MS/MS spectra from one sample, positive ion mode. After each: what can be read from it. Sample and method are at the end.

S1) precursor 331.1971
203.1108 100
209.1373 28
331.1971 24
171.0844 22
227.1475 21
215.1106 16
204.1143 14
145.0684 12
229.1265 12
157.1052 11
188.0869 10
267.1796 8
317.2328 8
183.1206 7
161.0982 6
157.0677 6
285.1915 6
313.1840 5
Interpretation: Ion formula probably C14H27N4O5+. The call may need more than this one scan. Much of the strong signal is not assigned to this ion. tR 299 s.

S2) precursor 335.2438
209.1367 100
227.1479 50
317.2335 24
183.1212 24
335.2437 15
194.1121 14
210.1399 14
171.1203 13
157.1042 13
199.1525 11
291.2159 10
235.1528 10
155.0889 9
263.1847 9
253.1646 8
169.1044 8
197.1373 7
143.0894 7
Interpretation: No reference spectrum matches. Candidate ion formulas, none certain: C21H35OS+ 0.69. Assuming C21H35OS+: fragments: 317.2335 C21H33S+, 291.2159 C19H31S+, 263.1847 C17H27S+, 253.1646 C15H25OS+, 235.1528 C15H23S+, 227.1479 C13H23OS+, 209.1367 C13H21S+, 199.1525 C12H23S+, 197.1373 C12H21S+, 183.1212 C11H19S+, 171.1203 C10H19S+, 169.1044 C10H17S+, 157.1042 C9H17S+, 155.0889 C9H15S+, 143.0894 C8H15S+. Neutral losses: H2O to 317.2335. tR 301 s.

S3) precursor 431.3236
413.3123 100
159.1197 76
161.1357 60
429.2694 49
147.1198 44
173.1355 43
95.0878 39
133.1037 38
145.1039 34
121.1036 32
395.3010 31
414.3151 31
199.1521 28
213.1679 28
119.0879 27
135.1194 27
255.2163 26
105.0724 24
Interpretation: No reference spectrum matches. Candidate ion formulas, none certain: C24H47O4S+ 0.10. Neutral losses: H2O to 413.3123, 2 H2O to 395.3010. By mass alone: 135.1194 C10H15+, 121.1036 C9H13+, 95.0878 C7H11+. tR 303 s.

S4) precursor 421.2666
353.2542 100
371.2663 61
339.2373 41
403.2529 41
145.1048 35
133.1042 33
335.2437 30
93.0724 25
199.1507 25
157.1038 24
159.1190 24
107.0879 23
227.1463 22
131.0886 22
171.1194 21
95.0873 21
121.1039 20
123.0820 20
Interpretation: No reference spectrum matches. No formula scored well. Neutral losses: H2O to 403.2529. By mass alone: 107.0879 C8H11+, 95.0873 C7H11+. tR 304 s.

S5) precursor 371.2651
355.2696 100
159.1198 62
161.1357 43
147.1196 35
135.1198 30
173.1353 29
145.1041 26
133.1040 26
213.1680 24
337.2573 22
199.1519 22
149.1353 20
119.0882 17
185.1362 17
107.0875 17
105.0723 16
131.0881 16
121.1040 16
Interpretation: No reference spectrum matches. No formula scored well. By mass alone: 107.0875 C8H11+. tR 304 s.

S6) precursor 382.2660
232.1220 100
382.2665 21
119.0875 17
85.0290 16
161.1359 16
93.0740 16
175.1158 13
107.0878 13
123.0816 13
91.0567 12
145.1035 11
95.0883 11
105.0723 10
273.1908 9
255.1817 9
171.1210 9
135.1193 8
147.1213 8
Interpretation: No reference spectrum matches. No formula scored well. By mass alone: 135.1193 C10H15+, 107.0878 C8H11+. tR 304 s.

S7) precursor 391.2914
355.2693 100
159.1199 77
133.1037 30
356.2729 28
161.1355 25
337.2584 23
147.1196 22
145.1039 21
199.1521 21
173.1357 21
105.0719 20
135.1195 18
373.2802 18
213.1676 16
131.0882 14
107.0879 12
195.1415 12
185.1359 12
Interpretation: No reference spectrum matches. No formula scored well. Neutral losses: H2O to 373.2802, 2 H2O to 355.2693, 3 H2O to 337.2584. By mass alone: 107.0879 C8H11+. tR 305 s.

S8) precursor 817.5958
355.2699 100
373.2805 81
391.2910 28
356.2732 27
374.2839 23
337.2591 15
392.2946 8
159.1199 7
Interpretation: Ion formula probably C48H81O10+. This scan alone may not settle the call. Much of the strong signal is not assigned to this ion. tR 305 s.

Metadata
Source: Mus musculus
Mass spectrometer: maXis
Preparation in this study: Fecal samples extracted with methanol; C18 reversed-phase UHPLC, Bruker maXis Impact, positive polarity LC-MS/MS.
Extract: methanol
Method: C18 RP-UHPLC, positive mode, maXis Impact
Material: feces
Project: SEED Mouse Fecal
Keywords: mouse, fecal, SEED
MassIVE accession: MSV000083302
